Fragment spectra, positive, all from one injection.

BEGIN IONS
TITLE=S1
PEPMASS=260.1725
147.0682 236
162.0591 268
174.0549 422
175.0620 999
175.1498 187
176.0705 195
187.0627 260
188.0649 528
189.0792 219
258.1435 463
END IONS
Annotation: Probably not a sample metabolite as such: calcium adduct ion, CaC15H26N+. This scan alone may not settle the call. Confidence 0.58. RT 441 s.

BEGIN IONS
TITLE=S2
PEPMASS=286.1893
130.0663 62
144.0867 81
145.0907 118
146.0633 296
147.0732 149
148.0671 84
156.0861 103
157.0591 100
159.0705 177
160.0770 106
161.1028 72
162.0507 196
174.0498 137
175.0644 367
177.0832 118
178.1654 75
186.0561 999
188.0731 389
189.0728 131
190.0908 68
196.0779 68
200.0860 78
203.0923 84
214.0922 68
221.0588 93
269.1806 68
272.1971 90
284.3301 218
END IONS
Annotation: Probably not a sample metabolite as such: calcium adduct ion, CaC17H28N+. This scan alone may not settle the call. Confidence 0.74. RT 374 s.

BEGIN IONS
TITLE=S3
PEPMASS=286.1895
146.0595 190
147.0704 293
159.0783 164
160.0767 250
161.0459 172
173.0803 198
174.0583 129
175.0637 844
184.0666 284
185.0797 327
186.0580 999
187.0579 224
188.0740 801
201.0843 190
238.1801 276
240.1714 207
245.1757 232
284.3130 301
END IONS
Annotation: Probably not a sample metabolite as such: calcium adduct ion, CaC17H28N+. This scan alone may not settle the call. Confidence 0.77. RT 403 s.

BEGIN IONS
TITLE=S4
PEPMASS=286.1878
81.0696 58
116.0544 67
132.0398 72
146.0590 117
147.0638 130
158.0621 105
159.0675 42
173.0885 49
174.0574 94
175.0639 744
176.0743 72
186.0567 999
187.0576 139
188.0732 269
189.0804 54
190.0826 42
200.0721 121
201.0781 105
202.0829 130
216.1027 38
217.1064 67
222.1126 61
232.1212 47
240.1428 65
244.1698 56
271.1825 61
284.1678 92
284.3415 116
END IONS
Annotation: Probably not a sample metabolite as such: calcium adduct ion, CaC17H28N+. This scan alone may not settle the call. Confidence 0.61. RT 342 s.

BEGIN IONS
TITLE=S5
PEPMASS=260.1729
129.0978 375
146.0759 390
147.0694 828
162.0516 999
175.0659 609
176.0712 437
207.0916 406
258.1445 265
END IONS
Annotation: Probably not a sample metabolite as such: calcium adduct ion, CaC15H26N+. This scan alone may not settle the call. Confidence 0.76. RT 355 s.

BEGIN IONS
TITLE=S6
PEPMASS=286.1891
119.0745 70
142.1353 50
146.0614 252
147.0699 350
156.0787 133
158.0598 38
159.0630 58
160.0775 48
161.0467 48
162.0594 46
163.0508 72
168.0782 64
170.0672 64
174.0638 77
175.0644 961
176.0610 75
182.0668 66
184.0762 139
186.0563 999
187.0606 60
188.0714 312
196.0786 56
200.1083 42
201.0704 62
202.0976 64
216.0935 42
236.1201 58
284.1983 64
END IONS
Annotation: Probably not a sample metabolite as such: calcium adduct ion, CaC17H28N+. This scan alone may not settle the call. Confidence 0.80. RT 353 s.

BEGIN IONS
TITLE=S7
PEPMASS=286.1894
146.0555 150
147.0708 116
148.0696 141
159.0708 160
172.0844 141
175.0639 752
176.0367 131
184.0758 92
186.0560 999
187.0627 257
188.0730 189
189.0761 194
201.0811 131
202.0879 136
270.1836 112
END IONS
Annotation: Probably not a sample metabolite as such: calcium adduct ion, CaC15H29NNa+. Confidence 0.79. RT 405 s.

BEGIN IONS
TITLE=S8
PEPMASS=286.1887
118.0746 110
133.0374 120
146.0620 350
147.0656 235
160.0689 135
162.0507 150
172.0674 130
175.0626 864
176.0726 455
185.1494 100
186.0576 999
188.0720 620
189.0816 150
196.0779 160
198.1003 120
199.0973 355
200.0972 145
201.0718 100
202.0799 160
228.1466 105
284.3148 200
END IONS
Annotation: Probably not a sample metabolite as such: calcium adduct ion, CaC17H28N+. This scan alone may not settle the call. Confidence 0.80. RT 433 s.

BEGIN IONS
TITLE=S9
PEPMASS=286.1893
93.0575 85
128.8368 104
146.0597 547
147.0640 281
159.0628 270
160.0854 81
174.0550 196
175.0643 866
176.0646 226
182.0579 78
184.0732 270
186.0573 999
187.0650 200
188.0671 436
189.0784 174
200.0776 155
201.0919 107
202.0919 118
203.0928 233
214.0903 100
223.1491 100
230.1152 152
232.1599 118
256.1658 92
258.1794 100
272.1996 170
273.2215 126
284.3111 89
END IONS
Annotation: Probably not a sample metabolite as such: calcium adduct ion, CaC17H28N+. This scan alone may not settle the call. Confidence 0.74. RT 378 s.

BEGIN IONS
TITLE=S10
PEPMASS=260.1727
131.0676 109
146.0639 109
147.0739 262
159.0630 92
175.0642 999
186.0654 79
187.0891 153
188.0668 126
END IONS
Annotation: Probably not a sample metabolite as such: calcium adduct ion, CaC15H26N+. This scan alone may not settle the call. Confidence 0.59. RT 391 s.

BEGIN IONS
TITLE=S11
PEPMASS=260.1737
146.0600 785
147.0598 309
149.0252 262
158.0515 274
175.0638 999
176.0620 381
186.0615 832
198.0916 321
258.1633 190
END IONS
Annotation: Probably not a sample metabolite as such: calcium adduct ion, CaC15H26N+. This scan alone may not settle the call. Confidence 0.69. RT 362 s.

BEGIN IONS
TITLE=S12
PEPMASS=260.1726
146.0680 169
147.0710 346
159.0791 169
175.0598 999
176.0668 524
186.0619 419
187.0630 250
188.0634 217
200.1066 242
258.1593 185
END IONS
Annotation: Probably not a sample metabolite as such: calcium adduct ion, CaC15H26N+. This scan alone may not settle the call. Confidence 0.57. RT 353 s.

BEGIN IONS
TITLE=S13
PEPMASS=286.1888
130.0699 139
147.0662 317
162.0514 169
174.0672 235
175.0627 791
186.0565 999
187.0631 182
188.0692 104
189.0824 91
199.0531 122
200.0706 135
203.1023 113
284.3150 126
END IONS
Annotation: Probably not a sample metabolite as such: calcium adduct ion, CaC15H29NNa+. Confidence 0.79. RT 443 s.

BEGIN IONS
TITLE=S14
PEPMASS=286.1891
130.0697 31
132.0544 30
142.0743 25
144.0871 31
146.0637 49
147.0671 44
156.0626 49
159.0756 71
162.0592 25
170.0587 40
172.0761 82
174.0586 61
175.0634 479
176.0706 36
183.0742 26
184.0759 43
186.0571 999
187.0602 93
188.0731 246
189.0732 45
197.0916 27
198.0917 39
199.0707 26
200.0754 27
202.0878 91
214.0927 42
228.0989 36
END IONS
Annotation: Probably not a sample metabolite as such: calcium adduct ion, CaC17H28N+. This scan alone may not settle the call. Confidence 0.74. RT 346 s.

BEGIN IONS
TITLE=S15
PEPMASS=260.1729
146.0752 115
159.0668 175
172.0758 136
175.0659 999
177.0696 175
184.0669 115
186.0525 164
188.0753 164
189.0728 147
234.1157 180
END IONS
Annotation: Probably not a sample metabolite as such: calcium adduct ion, CaC15H26N+. This scan alone may not settle the call. Confidence 0.71. RT 433 s.

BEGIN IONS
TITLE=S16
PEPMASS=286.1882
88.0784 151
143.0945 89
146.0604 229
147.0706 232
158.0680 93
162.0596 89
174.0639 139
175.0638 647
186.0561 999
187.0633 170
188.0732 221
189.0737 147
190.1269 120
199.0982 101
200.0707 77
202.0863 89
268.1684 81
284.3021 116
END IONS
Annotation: Probably not a sample metabolite as such: calcium adduct ion, CaC15H29NNa+. Confidence 0.79. RT 397 s.

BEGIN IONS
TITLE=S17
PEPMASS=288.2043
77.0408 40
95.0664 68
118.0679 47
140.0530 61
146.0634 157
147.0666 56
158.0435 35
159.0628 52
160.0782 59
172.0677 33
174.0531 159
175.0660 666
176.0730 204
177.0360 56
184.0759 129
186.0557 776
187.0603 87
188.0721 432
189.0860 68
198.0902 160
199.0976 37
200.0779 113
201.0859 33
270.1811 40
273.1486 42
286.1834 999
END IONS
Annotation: Probably not a sample metabolite as such: calcium adduct ion, CaC17H30N+. Confidence 0.56. RT 363 s.

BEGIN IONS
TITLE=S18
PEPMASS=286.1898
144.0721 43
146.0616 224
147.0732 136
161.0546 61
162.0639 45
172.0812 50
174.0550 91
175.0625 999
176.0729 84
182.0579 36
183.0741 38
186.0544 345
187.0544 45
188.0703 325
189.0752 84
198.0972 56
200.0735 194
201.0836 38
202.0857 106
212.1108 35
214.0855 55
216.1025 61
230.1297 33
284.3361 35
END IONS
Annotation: Probably not a sample metabolite as such: calcium adduct ion, CaC17H28N+. Confidence 0.81. RT 365 s.

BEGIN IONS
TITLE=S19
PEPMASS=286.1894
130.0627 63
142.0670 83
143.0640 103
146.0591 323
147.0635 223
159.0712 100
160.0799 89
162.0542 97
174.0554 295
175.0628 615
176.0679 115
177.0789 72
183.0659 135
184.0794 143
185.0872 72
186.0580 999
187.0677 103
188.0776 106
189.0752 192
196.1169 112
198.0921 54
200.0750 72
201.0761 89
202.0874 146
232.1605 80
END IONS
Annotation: Probably not a sample metabolite as such: calcium adduct ion, CaC17H28N+. This scan alone may not settle the call. Confidence 0.71. RT 384 s.

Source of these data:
Organism or sample type: Pseudomonas aeruginosa
Instrument: microTOF LC
Study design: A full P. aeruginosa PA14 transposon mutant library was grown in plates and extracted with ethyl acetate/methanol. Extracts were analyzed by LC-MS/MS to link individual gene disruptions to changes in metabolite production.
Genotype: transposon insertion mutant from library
Extract: ethyl acetate/methanol
Strain: PA14
Dataset: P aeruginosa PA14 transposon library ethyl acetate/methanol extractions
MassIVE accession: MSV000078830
